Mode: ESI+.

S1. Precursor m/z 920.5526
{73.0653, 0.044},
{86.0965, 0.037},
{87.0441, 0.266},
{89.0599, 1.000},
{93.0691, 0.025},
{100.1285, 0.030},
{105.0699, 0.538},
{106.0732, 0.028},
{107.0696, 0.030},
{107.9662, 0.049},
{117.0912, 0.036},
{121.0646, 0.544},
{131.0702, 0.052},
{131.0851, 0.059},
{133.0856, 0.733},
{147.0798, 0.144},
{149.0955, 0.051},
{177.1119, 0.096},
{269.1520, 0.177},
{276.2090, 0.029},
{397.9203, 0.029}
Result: Small ions: 105.0699 C8H9+, 89.0599 C4H9O2+, 87.0441 C4H7O2+. Often a marker: 89.0599 (polyethylene glycol unit); isomers are possible. Formula: undetermined. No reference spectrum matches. Observed at 904 s.

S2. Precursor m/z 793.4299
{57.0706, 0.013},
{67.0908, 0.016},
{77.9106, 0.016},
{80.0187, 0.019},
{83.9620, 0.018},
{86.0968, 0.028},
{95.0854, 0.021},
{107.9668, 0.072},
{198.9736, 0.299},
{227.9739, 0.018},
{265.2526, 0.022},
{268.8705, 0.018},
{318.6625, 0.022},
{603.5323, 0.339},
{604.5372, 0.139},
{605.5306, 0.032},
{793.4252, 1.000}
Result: Small ions: 95.0854 C7H11+, 86.0968 C5H12N+. Formula: undetermined. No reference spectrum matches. Observed at 905 s.

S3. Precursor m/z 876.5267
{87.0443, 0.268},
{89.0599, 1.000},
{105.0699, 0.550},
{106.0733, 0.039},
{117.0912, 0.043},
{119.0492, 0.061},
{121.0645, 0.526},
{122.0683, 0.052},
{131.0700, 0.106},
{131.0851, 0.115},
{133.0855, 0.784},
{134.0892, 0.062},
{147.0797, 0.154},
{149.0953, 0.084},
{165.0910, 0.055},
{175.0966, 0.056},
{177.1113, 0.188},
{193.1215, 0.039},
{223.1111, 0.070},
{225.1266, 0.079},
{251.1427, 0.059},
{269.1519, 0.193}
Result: Small ions: 105.0699 C8H9+, 89.0599 C4H9O2+, 87.0443 C4H7O2+. Often a marker: 89.0599 (polyethylene glycol unit); isomers are possible. Formula: undetermined. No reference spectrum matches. Observed at 906 s.

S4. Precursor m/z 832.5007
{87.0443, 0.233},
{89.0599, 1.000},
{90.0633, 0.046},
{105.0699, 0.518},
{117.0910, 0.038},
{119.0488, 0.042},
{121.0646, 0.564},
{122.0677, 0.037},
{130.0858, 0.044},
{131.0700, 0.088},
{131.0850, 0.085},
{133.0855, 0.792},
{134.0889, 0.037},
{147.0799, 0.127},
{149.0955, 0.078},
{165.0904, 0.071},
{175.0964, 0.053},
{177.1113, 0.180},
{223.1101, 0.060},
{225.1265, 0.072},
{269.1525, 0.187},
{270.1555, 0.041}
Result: Small ions: 105.0699 C8H9+, 89.0599 C4H9O2+, 87.0443 C4H7O2+. Often a marker: 89.0599 (polyethylene glycol unit); isomers are possible. Formula: undetermined. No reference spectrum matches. Observed at 909 s.

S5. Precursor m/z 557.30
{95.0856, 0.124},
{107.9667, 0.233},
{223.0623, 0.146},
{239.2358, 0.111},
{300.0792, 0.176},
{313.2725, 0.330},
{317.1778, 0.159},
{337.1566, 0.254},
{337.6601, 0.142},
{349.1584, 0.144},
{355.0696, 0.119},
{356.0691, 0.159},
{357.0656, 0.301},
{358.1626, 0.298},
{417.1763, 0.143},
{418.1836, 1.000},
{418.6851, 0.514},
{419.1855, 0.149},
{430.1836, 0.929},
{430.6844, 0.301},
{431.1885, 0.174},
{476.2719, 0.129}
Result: Small ions: 95.0856 C7H11+. Formula: undetermined. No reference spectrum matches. Observed at 910 s.

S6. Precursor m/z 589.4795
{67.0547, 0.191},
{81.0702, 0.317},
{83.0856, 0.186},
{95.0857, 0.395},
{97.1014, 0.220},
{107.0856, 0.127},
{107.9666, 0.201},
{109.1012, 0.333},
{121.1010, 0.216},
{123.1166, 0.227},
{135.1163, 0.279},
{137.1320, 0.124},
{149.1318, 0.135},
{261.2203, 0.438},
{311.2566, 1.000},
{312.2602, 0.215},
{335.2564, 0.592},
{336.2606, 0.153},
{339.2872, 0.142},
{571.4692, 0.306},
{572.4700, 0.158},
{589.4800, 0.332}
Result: Small ions: 123.1166 C9H15+, 121.1010 C9H13+, 109.1012 C8H13+, 107.0856 C8H11+, 97.1014 C7H13+, 95.0857 C7H11+, 83.0856 C6H11+, 81.0702 C6H9+, 67.0547 C5H7+. Formula: undetermined. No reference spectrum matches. Observed at 911 s.

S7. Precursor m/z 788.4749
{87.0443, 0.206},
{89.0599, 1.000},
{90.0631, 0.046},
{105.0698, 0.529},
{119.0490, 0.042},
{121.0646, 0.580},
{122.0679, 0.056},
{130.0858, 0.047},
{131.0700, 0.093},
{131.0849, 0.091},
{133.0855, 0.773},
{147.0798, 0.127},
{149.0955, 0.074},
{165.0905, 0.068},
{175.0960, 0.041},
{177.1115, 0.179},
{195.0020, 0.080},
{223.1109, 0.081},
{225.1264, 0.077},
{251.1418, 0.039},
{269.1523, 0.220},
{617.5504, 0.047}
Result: Small ions: 105.0698 C8H9+, 89.0599 C4H9O2+, 87.0443 C4H7O2+. Often a marker: 89.0599 (polyethylene glycol unit); isomers are possible. Formula: undetermined. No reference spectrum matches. Observed at 911 s.

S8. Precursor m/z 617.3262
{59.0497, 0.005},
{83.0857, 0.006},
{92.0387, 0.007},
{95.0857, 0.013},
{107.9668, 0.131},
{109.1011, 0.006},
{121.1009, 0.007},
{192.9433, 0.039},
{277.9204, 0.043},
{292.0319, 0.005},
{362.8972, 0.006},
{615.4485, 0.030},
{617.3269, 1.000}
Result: Small ions: 121.1009 C9H13+, 95.0857 C7H11+. Formula: undetermined. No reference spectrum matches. Observed at 914 s.

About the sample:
Sample origin: Nostoc punctiforme
Acquired on: Q Exactive
Preparation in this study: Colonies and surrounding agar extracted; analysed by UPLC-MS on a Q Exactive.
Extract: agar surrounding colonies
Genotype: pks2 knockout
Strain: ATCC 29133 (PCC 73102)
Study: Nostoc punctiforme ATCC 29133
Repository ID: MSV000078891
